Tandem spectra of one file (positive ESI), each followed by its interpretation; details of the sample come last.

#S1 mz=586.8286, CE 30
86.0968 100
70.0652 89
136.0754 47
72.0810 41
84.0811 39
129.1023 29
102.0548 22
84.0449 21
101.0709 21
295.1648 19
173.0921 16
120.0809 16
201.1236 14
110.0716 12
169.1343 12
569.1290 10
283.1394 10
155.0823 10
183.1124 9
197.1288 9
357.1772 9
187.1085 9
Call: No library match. No formula scored well. Low-mass fragments fit 173.0921 C7H13N2O3+, 136.0754 C8H10NO+, 129.1023 C6H13N2O+, 120.0809 C8H10N+, 110.0716 C5H8N3+, 102.0548 C4H8NO2+, 101.0709 C4H9N2O+, 86.0968 C5H12N+, 84.0811 C5H10N+, 84.0449 C4H6NO+, 72.0810 C4H10N+, 70.0652 C4H8N+. Commonly read as 136.0754 (tyrosine immonium), 120.0809 (phenylalanine immonium), 86.0968 (leucine or isoleucine immonium), though other structures fit. The spectrum may be mixed. Observed at 511 s.

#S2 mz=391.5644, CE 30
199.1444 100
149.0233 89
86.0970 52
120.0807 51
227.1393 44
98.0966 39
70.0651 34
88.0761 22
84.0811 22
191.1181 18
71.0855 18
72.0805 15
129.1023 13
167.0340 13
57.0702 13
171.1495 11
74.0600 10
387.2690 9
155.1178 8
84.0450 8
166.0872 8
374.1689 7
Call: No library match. No formula scored well. Low-mass fragments fit 171.1495 C9H19N2O+, 155.1178 C8H15N2O+, 129.1023 C6H13N2O+, 120.0807 C8H10N+, 98.0966 C6H12N+, 88.0761 C4H10NO+, 86.0970 C5H12N+, 84.0811 C5H10N+, 84.0450 C4H6NO+, 74.0600 C3H8NO+, 72.0805 C4H10N+, 71.0855 C5H11+, 70.0651 C4H8N+, 57.0702 C4H9+. Commonly read as 120.0807 (phenylalanine immonium), 86.0970 (leucine or isoleucine immonium), 84.0811 (lysine or pipecolate immonium), though other structures fit. The spectrum may be mixed. Observed at 501 s.

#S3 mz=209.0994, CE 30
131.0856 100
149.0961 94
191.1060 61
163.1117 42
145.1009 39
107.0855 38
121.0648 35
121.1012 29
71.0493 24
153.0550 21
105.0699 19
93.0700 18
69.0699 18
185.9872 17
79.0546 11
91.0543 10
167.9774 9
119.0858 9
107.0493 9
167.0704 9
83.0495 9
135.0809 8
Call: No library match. No formula scored well. Low-mass fragments fit 163.1117 C11H15O+, 149.0961 C10H13O+, 145.1009 C11H13+, 135.0809 C9H11O+, 131.0856 C10H11+, 121.1012 C9H13+, 121.0648 C8H9O+, 119.0858 C9H11+, 107.0855 C8H11+, 107.0493 C7H7O+, 105.0699 C8H9+, 93.0700 C7H9+, 91.0543 C7H7+, 83.0495 C5H7O+, 79.0546 C6H7+, 71.0493 C4H7O+, 69.0699 C5H9+. Observed at 508 s.

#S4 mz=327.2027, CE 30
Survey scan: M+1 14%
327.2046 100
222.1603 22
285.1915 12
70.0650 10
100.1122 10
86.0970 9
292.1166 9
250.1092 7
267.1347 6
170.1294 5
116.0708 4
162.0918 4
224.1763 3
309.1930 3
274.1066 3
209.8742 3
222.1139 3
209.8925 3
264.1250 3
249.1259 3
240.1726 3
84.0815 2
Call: C15H27N4O4+; most likely C15H26N4O4 as [M+H]+. No structure assigned. Likely class: Carboxylic acids and derivatives. Estimated probability 0.87. Observed at 500 s.
Peaks:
  70.0650 C4H8N+
  84.0815 C5H10N+
  86.0970 C5H12N+
  100.1122 C6H14N+
  116.0708 C5H10NO2+
  162.0918 C10H12NO+
  170.1294 C8H16N3O+
  222.1603 C12H20N3O+
  224.1763 C12H22N3O+
  267.1347 C13H19N2O4+ (loss of C2H8N2)
  285.1915 C13H25N4O3+ (loss of C2H2O)
  309.1930 C15H25N4O3+ (loss of H2O)
  327.2046 C15H27N4O4+ (precursor)

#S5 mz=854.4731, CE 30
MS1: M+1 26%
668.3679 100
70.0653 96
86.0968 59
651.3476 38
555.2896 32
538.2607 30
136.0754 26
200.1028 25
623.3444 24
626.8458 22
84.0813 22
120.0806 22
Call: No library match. No formula scored well. Low-mass fragments fit 136.0754 C8H10NO+, 120.0806 C8H10N+, 86.0968 C5H12N+, 84.0813 C5H10N+, 70.0653 C4H8N+. Commonly read as 136.0754 (tyrosine immonium), 120.0806 (phenylalanine immonium), 86.0968 (leucine or isoleucine immonium), though other structures fit. Observed at 503 s.

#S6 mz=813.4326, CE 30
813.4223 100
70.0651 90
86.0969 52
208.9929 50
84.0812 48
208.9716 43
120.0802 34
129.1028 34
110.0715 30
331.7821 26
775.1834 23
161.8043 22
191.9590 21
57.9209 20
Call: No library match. No formula scored well. Low-mass fragments fit 129.1028 C6H13N2O+, 110.0715 C5H8N3+, 86.0969 C5H12N+, 84.0812 C5H10N+, 70.0651 C4H8N+. Commonly read as 110.0715 (histidine immonium), 86.0969 (leucine or isoleucine immonium), 84.0812 (lysine or pipecolate immonium), though other structures fit. Observed at 509 s.

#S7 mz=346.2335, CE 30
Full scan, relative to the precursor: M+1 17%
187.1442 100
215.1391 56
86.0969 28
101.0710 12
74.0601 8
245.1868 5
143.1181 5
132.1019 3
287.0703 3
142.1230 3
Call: [M+H]+ of C16H31N3O5; a weak lead is Thr-Leu-Ile, CCC(C)C(NC(=O)C(CC(C)C)NC(=O)C(N)C(C)O)C(=O)O or something close to it. Likely class: Polypeptides. Estimated probability 0.52. Observed at 496 s.
Structure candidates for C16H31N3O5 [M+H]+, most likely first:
  Thr-Ile-Ile, CCC(C)C(NC(=O)C(NC(=O)C(N)C(C)O)C(C)CC)C(=O)O (0.13)
  Thr-Ile-Leu, CCC(C)C(NC(=O)C(N)C(C)O)C(=O)NC(CC(C)C)C(=O)O (0.07)
  Thr-Leu-Ile, CCC(C)C(NC(=O)C(CC(C)C)NC(=O)C(N)C(C)O)C(=O)O (0.05)
  something else (0.75)
Peaks:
  74.0601 C3H8NO+
  86.0969 C5H12N+
  101.0710 C4H9N2O+
  143.1181 C7H15N2O+
  187.1442 C9H19N2O2+
  215.1391 C10H19N2O3+
  245.1868 C12H25N2O3+

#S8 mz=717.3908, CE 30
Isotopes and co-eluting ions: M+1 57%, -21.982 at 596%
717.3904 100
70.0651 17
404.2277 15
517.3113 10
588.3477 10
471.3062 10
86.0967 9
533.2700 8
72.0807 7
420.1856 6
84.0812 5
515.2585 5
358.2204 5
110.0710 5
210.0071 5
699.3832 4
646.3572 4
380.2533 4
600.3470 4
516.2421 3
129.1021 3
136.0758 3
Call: Ion formula probably C32H54N8NaO9+. Estimated probability 0.59. Observed at 512 s.
Peaks:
  70.0651 C4H8N+
  72.0807 C4H10N+
  84.0812 C5H10N+
  86.0967 C5H12N+
  110.0710 C5H8N3+
  129.1021 C6H13N2O+
  136.0758 C8H10NO+
  420.1856 C17H27N5NaO6+
  588.3477 C27H47N7NaO6+
  600.3470 C28H47N7NaO6+
  646.3572 C31H48N7O8+ (loss of CH6NNaO)
  717.3904 C32H54N8NaO9+ (precursor)

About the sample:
Instrument: Thermo Q Exactive Orbitrap
Run type: pooled QC
This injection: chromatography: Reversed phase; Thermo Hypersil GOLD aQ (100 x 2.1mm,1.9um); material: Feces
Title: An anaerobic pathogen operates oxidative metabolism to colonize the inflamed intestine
